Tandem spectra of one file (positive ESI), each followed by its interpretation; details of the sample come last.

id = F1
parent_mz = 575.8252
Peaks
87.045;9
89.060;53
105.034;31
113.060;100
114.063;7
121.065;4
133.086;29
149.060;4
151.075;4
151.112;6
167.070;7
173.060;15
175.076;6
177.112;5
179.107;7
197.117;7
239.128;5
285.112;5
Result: Low-mass fragments fit 89.060 C4H9O2+, 87.045 C4H7O2+. Formula: undetermined. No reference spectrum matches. It comes off at 16.4 min.

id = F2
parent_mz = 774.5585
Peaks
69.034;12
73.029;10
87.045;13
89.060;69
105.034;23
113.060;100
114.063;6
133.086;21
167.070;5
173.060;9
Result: Low-mass fragments fit 89.060 C4H9O2+, 87.045 C4H7O2+, 73.029 C3H5O2+. Formula: undetermined. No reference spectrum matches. It comes off at 16.4 min.

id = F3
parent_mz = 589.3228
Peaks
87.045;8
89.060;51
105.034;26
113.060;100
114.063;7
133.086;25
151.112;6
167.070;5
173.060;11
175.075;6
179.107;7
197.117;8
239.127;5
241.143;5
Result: Low-mass fragments fit 89.060 C4H9O2+, 87.045 C4H7O2+. Tentative formulas, best first: C29H49O12+ 0.19. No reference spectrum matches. It comes off at 16.4 min.

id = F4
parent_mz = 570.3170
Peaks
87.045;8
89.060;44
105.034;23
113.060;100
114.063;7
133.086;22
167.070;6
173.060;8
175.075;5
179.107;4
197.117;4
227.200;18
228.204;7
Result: Low-mass fragments fit 89.060 C4H9O2+, 87.045 C4H7O2+. Tentative formulas, best first: C25H48NO13+ 0.09. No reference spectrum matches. It comes off at 16.4 min.

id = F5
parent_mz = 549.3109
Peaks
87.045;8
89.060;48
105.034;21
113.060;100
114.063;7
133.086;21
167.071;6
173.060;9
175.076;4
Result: Tentative formulas, best first: C23H49O14+ 0.69. Top candidate: [M+H]+ of C23H48O14. Under C23H49O14+: peaks explained: 175.076 C11H11O2+, 167.071 C9H11O3+, 113.060 C6H9O2+, 105.034 C7H5O+, 89.060 C4H9O2+, 87.045 C4H7O2+. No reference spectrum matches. It comes off at 16.4 min.

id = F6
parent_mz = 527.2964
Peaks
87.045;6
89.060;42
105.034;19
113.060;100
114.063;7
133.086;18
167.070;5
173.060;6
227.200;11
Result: Low-mass fragments fit 89.060 C4H9O2+, 87.045 C4H7O2+. Formula: undetermined. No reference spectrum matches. It comes off at 16.4 min.

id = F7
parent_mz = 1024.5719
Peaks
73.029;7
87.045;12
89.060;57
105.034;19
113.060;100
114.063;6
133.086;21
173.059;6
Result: Low-mass fragments fit 89.060 C4H9O2+, 87.045 C4H7O2+, 73.029 C3H5O2+. Formula: undetermined. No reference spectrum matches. It comes off at 16.4 min.

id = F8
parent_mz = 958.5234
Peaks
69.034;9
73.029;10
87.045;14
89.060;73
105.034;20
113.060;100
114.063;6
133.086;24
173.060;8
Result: Low-mass fragments fit 89.060 C4H9O2+, 87.045 C4H7O2+, 73.029 C3H5O2+. Formula: undetermined. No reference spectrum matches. It comes off at 16.5 min.

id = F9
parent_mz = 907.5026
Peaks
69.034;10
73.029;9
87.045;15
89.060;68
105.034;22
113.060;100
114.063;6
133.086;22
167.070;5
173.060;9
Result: Low-mass fragments fit 89.060 C4H9O2+, 87.045 C4H7O2+, 73.029 C3H5O2+. Formula: undetermined. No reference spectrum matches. It comes off at 16.5 min.

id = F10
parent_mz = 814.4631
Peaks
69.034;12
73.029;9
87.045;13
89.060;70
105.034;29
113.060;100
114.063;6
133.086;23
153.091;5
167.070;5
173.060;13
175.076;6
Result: Low-mass fragments fit 89.060 C4H9O2+, 87.045 C4H7O2+, 73.029 C3H5O2+. Formula: undetermined. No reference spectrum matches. It comes off at 16.5 min.

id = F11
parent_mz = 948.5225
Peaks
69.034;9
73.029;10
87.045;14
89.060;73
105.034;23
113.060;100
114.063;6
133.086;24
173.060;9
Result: Low-mass fragments fit 89.060 C4H9O2+, 87.045 C4H7O2+, 73.029 C3H5O2+. Formula: undetermined. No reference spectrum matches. It comes off at 16.5 min.

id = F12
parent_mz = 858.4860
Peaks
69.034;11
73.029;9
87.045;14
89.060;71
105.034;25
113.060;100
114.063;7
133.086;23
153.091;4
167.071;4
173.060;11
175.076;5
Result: Low-mass fragments fit 89.060 C4H9O2+, 87.045 C4H7O2+, 73.029 C3H5O2+. Formula: undetermined. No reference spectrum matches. It comes off at 16.5 min.

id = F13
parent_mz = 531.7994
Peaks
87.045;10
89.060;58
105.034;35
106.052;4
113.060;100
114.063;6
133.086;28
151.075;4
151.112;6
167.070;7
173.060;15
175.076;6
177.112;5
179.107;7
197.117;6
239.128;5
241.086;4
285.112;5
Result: Low-mass fragments fit 89.060 C4H9O2+, 87.045 C4H7O2+. Formula: undetermined. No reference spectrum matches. It comes off at 16.5 min.

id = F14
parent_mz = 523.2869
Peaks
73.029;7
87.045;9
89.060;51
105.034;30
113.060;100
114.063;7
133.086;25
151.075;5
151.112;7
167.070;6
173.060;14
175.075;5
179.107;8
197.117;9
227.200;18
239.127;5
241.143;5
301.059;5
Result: Low-mass fragments fit 89.060 C4H9O2+, 87.045 C4H7O2+, 73.029 C3H5O2+. Tentative formulas, best first: C28H43O9+ 0.12. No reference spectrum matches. It comes off at 16.5 min.

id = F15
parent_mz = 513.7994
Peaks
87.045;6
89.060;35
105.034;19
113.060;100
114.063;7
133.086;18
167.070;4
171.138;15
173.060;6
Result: Low-mass fragments fit 89.060 C4H9O2+, 87.045 C4H7O2+. Formula: undetermined. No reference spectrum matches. It comes off at 16.5 min.

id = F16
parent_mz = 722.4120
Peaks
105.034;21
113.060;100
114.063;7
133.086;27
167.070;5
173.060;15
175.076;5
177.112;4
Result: Tentative formulas, best first: C38H60NO12+ 0.23. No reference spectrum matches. It comes off at 16.5 min.

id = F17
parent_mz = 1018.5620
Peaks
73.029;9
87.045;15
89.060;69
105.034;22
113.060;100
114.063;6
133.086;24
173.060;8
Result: Low-mass fragments fit 89.060 C4H9O2+, 87.045 C4H7O2+, 73.029 C3H5O2+. Formula: undetermined. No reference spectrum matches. It comes off at 16.6 min.

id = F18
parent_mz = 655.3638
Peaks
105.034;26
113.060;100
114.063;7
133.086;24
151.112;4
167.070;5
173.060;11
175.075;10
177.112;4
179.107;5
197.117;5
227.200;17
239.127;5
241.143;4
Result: Tentative formulas, best first: C41H51O7+ 0.14. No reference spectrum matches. It comes off at 16.6 min.

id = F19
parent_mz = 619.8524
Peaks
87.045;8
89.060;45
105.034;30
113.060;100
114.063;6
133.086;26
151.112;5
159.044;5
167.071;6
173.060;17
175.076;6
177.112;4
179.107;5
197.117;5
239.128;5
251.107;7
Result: Low-mass fragments fit 89.060 C4H9O2+, 87.045 C4H7O2+. Formula: undetermined. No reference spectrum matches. It comes off at 16.6 min.

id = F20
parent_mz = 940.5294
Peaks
69.034;9 <C4H5O+>
73.029;9 <C3H5O2+>
87.045;13 <C4H7O2+>
89.060;67 <C4H9O2+>
105.034;20 <C7H5O+>
113.060;100 <C6H9O2+>
114.063;8
133.086;22
173.060;7
Result: Tentative composition C48H78NO17+. Confidence 0.52. It comes off at 16.6 min.

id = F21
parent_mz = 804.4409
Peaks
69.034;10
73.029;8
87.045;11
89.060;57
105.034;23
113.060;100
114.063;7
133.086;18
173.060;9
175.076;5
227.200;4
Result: Low-mass fragments fit 89.060 C4H9O2+, 87.045 C4H7O2+, 73.029 C3H5O2+. Formula: undetermined. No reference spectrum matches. It comes off at 16.6 min.

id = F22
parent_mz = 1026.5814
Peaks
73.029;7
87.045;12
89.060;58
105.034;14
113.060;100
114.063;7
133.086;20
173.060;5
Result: Low-mass fragments fit 89.060 C4H9O2+, 87.045 C4H7O2+, 73.029 C3H5O2+. Formula: undetermined. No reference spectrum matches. It comes off at 16.6 min.

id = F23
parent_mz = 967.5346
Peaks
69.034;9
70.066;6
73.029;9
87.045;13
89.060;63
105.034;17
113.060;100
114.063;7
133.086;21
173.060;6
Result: Low-mass fragments fit 89.060 C4H9O2+, 87.045 C4H7O2+, 73.029 C3H5O2+, 70.066 C4H8N+. Formula: undetermined. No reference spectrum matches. It comes off at 16.6 min.

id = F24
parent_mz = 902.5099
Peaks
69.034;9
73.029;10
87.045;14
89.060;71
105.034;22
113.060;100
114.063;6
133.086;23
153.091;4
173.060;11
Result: Low-mass fragments fit 89.060 C4H9O2+, 87.045 C4H7O2+, 73.029 C3H5O2+. Formula: undetermined. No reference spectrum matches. It comes off at 16.6 min.

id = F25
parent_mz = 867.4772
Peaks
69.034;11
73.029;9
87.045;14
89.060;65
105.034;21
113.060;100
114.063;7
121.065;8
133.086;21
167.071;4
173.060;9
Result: Low-mass fragments fit 89.060 C4H9O2+, 87.045 C4H7O2+, 73.029 C3H5O2+. Formula: undetermined. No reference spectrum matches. It comes off at 16.6 min.

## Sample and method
Organism or sample type: Theonella swinhoei
Instrument: Q Exactive
Study design: Extracts of whole Theonella swinhoei (yellow chemotype) sponge were compared with two Entotheonella-enriched cell fractions obtained by differential centrifugation. The aim is to link the sponge's polyketides and modified peptides to the Entotheonella symbiont.
This injection: strain: yellow chemotype
Project: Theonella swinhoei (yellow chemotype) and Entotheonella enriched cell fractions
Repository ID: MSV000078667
